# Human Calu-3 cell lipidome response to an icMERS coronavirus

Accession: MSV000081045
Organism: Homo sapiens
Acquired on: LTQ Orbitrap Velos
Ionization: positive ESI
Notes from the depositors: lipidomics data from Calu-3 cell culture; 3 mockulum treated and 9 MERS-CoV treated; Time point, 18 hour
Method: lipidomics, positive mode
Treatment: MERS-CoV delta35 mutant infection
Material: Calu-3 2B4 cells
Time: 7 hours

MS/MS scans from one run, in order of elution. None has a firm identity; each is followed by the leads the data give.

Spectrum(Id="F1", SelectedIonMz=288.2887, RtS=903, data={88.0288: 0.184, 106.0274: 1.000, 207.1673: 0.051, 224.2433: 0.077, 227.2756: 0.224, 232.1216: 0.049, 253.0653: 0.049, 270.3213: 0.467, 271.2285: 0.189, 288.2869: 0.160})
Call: Best ion formula, uncertain: C17H38NO2+.

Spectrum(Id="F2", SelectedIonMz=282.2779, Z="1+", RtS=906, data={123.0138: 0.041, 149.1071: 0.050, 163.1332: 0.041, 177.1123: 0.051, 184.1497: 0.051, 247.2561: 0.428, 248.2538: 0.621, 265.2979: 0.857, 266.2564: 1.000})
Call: Best ion formula, uncertain: C18H36NO+. Much of the strong signal is not assigned to this ion.

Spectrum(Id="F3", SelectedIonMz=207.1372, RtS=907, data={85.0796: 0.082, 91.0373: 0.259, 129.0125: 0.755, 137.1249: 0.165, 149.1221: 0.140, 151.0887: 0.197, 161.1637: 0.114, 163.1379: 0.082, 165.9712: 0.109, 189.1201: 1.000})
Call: The ion is C13H19O2+. This scan alone may not settle the call. Much of the strong signal is not assigned to this ion.

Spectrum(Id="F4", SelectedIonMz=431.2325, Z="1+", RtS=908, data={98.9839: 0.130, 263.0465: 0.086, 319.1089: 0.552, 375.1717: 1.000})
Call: Mass differences fit C4H8 to 375.1717. Ranked ion formulas (unconfirmed): C25H36O4P+ (score 0.42, explains 80%). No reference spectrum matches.

Spectrum(Id="F5", SelectedIonMz=504.3217, Z="1+", RtS=913, data={319.1095: (0.062, "C17H20O4P+"), 375.1722: (1.000, "C21H28O4P+"), 431.2343: (0.678, "C25H36O4P+"), 487.2973: (0.196, "C29H44O4P+")})
Call: Best ion formula, uncertain: C29H47NO4P+. Confidence 0.59.
Possible structures for C29H43O4P [M+NH4]+ (probability): CC(C)(C)c1cc2c(c(C(C)(C)C)c1)OP(=O)(O)Oc1c(cc(C(C)(C)C)cc1C(C)(C)C)C2 (0.47) | not listed (0.53)

Spectrum(Id="F6", SelectedIonMz=487.2953, Z="1+", RtS=914, data={319.1093: (0.185, "C17H20O4P+"), 375.1720: (1.000, "C21H28O4P+"), 431.2343: (0.146, "C25H36O4P+")})
Call: Tentatively CC(C)(C)c1cc2c(c(C(C)(C)C)c1)OP(=O)(O)Oc1c(cc(C(C)(C)C)cc1C(C)(C)C)C2 (C29H43O4P, [M+H]+). Confidence 0.54.
Possible structures for C29H43O4P [M+H]+ (probability): CC(C)(C)c1cc2c(c(C(C)(C)C)c1)OP(=O)(O)Oc1c(cc(C(C)(C)C)cc1C(C)(C)C)C2 (0.54) | CC(C)(C)c1ccc2c(C(C)(C)C)c1Cc1c(C(C)(C)C)ccc(c1C(C)(C)C)OP(=O)(O)O2 (0.04) | COP1(=O)Oc2c(cc(C(C)(C)C)cc2C(C)(C)C)-c2cc(C(C)(C)C)cc(C(C)(C)C)c2O1 (0.04) | CC(C)(C)c1cc2c(c(C(C)(C)C)c1)Cc1c(cc(C(C)(C)C)cc1C(C)(C)C)OP(=O)(O)O2 (0.04) | not listed (0.34)

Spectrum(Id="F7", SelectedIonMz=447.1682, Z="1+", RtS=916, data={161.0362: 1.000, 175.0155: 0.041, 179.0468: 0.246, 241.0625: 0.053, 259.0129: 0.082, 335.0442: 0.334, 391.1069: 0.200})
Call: Mass differences fit C4H8 to 391.1069. Ranked ion formulas (unconfirmed): C20H33O7P2+ (score 0.28, explains 100%). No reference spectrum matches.

Spectrum(Id="F8", SelectedIonMz=325.2472, Z="1+", RtS=919, data={95.0853: (0.643, "C7H11+"), 109.1010: (0.529, "C8H13+"), 121.1011: (0.419, "C9H13+"), 128.1069: (1.000, "C7H14NO+"), 135.1168: (0.972, "C10H15+"), 253.2159: (0.771, "C16H29O2+"), 262.2168: (0.494, "C17H28NO+"), 271.2264: (0.753, "C16H31O3+"), 307.2627: 0.683, 308.2664: 0.452})
Call: Best ion formula, uncertain: C18H33N2O3+. This scan alone may not settle the call. Confidence 0.80.

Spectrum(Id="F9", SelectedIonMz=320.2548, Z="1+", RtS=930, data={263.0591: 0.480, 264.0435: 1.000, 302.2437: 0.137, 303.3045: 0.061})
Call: The ion is C18H35NNaO2+. This ion alone may not settle the call. Much of the strong signal is not assigned to this ion.

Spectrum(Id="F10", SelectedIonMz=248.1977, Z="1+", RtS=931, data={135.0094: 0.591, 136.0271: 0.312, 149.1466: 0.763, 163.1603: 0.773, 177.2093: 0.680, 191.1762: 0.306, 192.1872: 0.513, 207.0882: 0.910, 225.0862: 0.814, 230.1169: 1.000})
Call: Best ion formula, uncertain: C14H27NNaO+. This ion alone may not settle the call. Much of the strong signal is not assigned to this ion.

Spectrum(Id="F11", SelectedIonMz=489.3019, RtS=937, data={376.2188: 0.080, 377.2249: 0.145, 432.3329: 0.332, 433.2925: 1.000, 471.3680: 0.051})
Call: Best ion formula, uncertain: C29H44O4P+. What was isolated is the M+2 isotope of that ion.

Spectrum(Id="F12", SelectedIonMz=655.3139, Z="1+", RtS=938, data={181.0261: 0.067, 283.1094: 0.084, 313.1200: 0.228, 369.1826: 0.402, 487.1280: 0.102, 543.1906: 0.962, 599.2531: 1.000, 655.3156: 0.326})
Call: Mass differences fit C4H8 to 599.2531. Ranked ion formulas (unconfirmed): C40H44N2NaO5+ (score 0.15, explains 100%). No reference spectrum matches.

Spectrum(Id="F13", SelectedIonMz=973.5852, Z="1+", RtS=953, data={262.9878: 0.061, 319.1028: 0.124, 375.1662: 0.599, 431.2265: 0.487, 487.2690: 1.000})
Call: Best ion formula, uncertain: C58H87O8P2+. This scan alone may not settle the call.

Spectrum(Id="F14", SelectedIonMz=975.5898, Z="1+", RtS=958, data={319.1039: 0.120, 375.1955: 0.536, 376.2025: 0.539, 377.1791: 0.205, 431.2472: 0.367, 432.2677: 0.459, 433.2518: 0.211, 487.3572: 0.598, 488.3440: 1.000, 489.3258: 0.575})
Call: Best ion formula, uncertain: C58H87O8P2+. What was isolated is the M+2 isotope of that ion. Confidence 0.69.

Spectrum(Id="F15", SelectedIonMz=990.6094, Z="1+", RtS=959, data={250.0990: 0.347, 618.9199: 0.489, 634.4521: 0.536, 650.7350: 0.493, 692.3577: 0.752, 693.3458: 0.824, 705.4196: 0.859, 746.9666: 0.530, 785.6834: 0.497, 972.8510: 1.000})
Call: Best ion formula, uncertain: C58H90NO8P2+. This ion alone may not settle the call.
